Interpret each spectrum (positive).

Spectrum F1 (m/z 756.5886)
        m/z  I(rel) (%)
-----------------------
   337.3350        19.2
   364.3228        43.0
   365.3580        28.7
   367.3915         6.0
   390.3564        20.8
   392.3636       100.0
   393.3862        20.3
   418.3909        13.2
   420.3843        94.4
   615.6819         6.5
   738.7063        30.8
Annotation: The ion is C43H83NO7P+. Likely class: Glycerophospholipids. This scan alone may not settle the call. Eluted at 3693 s.
Assigned peaks: 367.3915 C25H51O+ | 390.3564 C22H48NO4+ | 420.3843 C27H50NO2+

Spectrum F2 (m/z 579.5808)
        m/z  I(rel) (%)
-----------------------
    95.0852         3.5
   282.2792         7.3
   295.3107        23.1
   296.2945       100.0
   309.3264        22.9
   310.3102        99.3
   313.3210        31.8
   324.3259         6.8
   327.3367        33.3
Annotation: Likely N-[2-(heptadecanoylamino)ethyl]octadecanamide, CCCCCCCCCCCCCCCCCC(=O)NCCNC(=O)CCCCCCCCCCCCCCCC or a close isomer (C37H74N2O2, [M+H]+). Likely class: Fatty Acyls. Eluted at 3694 s.
Candidates for C37H74N2O2 [M+H]+, with the chance of each: N-[2-(heptadecanoylamino)ethyl]octadecanamide, CCCCCCCCCCCCCCCCCC(=O)NCCNC(=O)CCCCCCCCCCCCCCCC: 0.74 | other: 0.26
Assigned peaks: 282.2792 C18H36NO+ | 295.3107 C19H39N2+ | 296.2945 C19H38NO+ | 309.3264 C20H41N2+ | 310.3102 C20H40NO+ | 313.3210 C19H41N2O+ | 324.3259 C21H42NO+ | 327.3367 C20H43N2O+

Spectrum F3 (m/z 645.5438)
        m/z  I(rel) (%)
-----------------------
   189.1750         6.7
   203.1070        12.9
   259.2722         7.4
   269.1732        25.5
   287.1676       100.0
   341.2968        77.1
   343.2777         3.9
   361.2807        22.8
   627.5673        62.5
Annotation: The ion is C41H73O5+. This scan alone may not settle the call. Much of the strong signal is not assigned to this ion. Eluted at 3709 s.

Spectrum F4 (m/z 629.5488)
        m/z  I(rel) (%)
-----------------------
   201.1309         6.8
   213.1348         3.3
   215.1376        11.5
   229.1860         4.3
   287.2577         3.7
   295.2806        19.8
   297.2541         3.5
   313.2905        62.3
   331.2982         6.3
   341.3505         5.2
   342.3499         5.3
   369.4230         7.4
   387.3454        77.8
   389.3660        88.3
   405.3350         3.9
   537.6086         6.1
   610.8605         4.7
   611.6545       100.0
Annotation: The ion is C41H73O4+. This scan alone may not settle the call. Eluted at 3713 s.

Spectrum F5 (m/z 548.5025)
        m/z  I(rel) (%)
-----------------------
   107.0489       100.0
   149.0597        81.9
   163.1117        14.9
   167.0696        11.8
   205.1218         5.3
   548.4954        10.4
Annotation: Likely Irganox 1076, CCCCCCCCCCCCCCCCCCOC(=O)CCc1cc(C(C)(C)C)c(O)c(C(C)(C)C)c1 or a close isomer (C35H62O3, [M+NH4]+). Likely class: Fatty Acyls. Eluted at 3728 s.
Candidates for C35H62O3 [M+NH4]+, with the chance of each: Irganox 1076, CCCCCCCCCCCCCCCCCCOC(=O)CCc1cc(C(C)(C)C)c(O)c(C(C)(C)C)c1: 0.81 | other: 0.19
Assigned peaks: 107.0489 C7H7O+ | 149.0597 C9H9O2+ | 163.1117 C11H15O+ | 167.0696 C9H11O3+ | 205.1218 C13H17O2+

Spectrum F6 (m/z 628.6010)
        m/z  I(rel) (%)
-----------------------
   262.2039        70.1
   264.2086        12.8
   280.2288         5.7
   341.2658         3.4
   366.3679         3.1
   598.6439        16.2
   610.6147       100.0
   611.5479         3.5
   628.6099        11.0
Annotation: The ion is C42H78NO2+. This scan alone may not settle the call. Much of the strong signal is not assigned to this ion. Eluted at 3732 s.

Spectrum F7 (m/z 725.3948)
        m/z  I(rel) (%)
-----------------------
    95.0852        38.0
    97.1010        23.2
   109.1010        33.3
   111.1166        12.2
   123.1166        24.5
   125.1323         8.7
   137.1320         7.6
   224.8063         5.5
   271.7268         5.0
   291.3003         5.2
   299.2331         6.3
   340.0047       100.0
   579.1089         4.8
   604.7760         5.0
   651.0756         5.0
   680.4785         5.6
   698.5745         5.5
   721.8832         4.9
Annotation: Fragments with one fitting formula: 137.1320 C10H17+, 125.1323 C9H17+, 123.1166 C9H15+, 111.1166 C8H15+, 109.1010 C8H13+, 97.1010 C7H13+, 95.0852 C7H11+. Eluted at 3740 s.

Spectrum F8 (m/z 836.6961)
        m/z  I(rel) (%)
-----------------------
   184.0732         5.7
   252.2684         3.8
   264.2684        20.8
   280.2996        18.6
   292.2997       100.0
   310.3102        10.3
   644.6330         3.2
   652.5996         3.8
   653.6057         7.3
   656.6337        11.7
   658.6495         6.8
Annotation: A weak lead: HexCer 44:3;O2, C50H93NO8, [M+H]+. Eluted at 3755 s.
Assigned peaks: 264.2684 C18H34N+ | 280.2996 C19H38N+ | 292.2997 C20H38N+ | 310.3102 C20H40NO+ | 653.6057 C41H81O5+ | 656.6337 C44H82NO2+ | 658.6495 C44H84NO2+

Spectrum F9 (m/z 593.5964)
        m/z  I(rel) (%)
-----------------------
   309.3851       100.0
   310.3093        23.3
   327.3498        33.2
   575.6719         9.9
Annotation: Best ion formula, uncertain: C38H77N2O2+. This scan alone may not settle the call. Much of the strong signal is not assigned to this ion. Eluted at 3757 s.

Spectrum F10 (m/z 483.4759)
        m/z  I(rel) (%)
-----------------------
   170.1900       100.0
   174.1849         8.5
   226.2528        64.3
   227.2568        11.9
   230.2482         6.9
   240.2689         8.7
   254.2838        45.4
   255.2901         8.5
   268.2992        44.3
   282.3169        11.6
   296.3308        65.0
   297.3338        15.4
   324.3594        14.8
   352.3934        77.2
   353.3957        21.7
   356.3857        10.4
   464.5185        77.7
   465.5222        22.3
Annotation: Best ion formula, uncertain: C31H63O3+. This scan alone may not settle the call. Eluted at 3759 s.

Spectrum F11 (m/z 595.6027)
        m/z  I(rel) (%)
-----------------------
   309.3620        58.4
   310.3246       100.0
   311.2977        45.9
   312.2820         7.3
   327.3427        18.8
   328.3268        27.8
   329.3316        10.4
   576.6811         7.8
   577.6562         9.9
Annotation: Best ion formula, uncertain: C38H77N2O2+. What was isolated is the M+2 isotope of that ion. Eluted at 3762 s.

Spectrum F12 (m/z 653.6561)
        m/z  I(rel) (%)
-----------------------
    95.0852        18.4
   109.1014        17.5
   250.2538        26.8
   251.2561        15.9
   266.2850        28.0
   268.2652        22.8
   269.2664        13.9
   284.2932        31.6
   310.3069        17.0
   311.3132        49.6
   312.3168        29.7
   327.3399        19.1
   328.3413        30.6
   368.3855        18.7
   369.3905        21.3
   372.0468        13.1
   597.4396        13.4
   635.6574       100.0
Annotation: Fragments with one fitting formula: 109.1014 C8H13+, 95.0852 C7H11+. Eluted at 3768 s.

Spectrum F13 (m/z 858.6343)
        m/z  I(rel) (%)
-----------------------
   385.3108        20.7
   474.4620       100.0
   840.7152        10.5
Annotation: The ion is C51H89NO7P+. This scan alone may not settle the call. Eluted at 3773 s.

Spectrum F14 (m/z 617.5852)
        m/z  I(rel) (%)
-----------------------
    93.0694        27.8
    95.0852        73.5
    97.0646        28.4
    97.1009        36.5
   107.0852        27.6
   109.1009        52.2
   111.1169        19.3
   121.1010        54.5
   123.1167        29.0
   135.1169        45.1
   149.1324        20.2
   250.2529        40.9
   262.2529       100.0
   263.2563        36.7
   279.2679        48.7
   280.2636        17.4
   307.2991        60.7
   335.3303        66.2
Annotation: Best ion formula, uncertain: C41H77O3+. This scan alone may not settle the call. Eluted at 3788 s.
Assigned peaks: 93.0694 C7H9+ | 95.0852 C7H11+ | 97.0646 C6H9O+ | 97.1009 C7H13+ | 107.0852 C8H11+ | 109.1009 C8H13+ | 111.1169 C8H15+ | 121.1010 C9H13+ | 123.1167 C9H15+ | 135.1169 C10H15+ | 149.1324 C11H17+ | 279.2679 C19H35O+ | 307.2991 C21H39O+ | 335.3303 C23H43O+

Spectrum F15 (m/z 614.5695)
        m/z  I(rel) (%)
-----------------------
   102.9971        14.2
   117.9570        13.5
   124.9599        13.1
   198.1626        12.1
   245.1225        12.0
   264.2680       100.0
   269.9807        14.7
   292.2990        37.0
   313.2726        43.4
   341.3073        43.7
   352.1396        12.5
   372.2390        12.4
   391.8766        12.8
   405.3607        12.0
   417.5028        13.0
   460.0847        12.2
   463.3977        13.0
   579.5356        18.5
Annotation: The ion is C37H76NO5+. Eluted at 3793 s.

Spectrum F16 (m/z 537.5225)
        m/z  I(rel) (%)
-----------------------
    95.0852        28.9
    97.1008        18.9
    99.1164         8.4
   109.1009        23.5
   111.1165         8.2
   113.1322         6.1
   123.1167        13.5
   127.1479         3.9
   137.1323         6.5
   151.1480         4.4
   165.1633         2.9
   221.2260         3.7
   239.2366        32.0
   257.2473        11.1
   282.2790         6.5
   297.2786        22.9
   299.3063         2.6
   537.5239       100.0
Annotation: Best ion formula, uncertain: C35H69O3+. Another ion of the same compound would help confirm this. Eluted at 3794 s.
Assigned peaks: 95.0852 C7H11+ | 97.1008 C7H13+ | 99.1164 C7H15+ | 109.1009 C8H13+ | 111.1165 C8H15+ | 113.1322 C8H17+ | 123.1167 C9H15+ | 127.1479 C9H19+ | 137.1323 C10H17+ | 151.1480 C11H19+ | 165.1633 C12H21+ | 221.2260 C16H29+ | 239.2366 C16H31O+ | 257.2473 C16H33O2+ | 297.2786 C19H37O2+ | 537.5239 C35H69O3+ precursor

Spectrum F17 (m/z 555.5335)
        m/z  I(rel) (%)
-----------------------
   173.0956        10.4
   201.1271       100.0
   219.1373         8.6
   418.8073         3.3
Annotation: Best ion formula, uncertain: C35H71O4+. This scan alone may not settle the call. Eluted at 3795 s.

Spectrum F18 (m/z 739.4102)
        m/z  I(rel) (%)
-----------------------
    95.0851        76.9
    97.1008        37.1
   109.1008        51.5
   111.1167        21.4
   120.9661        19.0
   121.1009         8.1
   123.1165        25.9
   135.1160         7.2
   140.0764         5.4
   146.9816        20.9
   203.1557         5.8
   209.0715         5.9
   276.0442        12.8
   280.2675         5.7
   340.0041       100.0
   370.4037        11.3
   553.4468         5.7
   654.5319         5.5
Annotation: Fragments with one fitting formula: 135.1160 C10H15+, 123.1165 C9H15+, 121.1009 C9H13+, 111.1167 C8H15+, 109.1008 C8H13+, 97.1008 C7H13+, 95.0851 C7H11+. Eluted at 3795 s.

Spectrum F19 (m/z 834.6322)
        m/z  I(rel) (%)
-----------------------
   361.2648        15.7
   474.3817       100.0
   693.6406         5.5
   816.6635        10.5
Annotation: The ion is C49H89NO7P+. Likely class: Glycerophospholipids. This scan alone may not settle the call. Eluted at 3799 s.

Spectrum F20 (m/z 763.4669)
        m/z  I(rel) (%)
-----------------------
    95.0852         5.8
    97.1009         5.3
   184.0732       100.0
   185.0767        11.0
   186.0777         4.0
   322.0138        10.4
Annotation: Fragments with one fitting formula: 97.1009 C7H13+, 95.0852 C7H11+. Eluted at 3802 s.

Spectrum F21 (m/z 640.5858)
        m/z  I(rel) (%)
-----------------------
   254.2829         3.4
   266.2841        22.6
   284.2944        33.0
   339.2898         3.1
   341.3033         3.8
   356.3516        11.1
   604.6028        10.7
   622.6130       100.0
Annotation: The ion is C39H78NO5+. Much of the strong signal is not assigned to this ion. Eluted at 3803 s.

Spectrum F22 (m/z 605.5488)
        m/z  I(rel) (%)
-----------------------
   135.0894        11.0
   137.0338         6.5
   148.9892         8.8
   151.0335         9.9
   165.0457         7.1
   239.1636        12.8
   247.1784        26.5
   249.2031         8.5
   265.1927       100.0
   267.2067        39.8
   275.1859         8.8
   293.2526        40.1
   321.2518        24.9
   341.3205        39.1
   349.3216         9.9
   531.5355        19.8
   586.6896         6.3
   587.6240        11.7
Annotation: The ion is C39H73O4+. This scan alone may not settle the call. Eluted at 3804 s.

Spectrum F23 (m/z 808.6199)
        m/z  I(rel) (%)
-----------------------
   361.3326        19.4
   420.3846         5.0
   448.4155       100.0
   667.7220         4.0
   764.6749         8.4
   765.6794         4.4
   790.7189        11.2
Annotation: The ion is C47H87NO7P+. Likely class: Glycerophospholipids. This scan alone may not settle the call. Eluted at 3809 s.
Assigned peaks: 361.3326 C24H43NO+• | 420.3846 C27H50NO2+ | 448.4155 C29H54NO2+

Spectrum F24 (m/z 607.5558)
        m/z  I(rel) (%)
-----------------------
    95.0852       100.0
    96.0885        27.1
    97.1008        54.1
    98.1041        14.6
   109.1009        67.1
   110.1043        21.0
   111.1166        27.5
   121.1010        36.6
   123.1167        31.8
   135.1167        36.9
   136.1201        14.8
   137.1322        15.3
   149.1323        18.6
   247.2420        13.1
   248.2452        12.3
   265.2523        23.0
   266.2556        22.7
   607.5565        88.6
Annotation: Fragments with one fitting formula: 149.1323 C11H17+, 137.1322 C10H17+, 135.1167 C10H15+, 123.1167 C9H15+, 121.1010 C9H13+, 111.1166 C8H15+, 109.1009 C8H13+, 97.1008 C7H13+, 95.0852 C7H11+. Ranked ion formulas (unconfirmed): C41H71N2O+ 0.09. Eluted at 3815 s.

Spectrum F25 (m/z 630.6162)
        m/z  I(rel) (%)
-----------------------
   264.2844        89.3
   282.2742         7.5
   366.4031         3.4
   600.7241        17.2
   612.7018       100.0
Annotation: The ion is C42H80NO2+. This scan alone may not settle the call. Much of the strong signal is not assigned to this ion. Eluted at 3818 s.

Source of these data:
Sample origin: Homo sapiens
MS platform: LTQ Orbitrap Velos
Preparation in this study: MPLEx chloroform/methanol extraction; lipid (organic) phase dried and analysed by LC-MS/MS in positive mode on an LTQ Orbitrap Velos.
Time: 3 hours
Method: lipidomics, positive mode
Material: Calu-3 2B4 cells
Treatment: icMERS-CoV infection
Study: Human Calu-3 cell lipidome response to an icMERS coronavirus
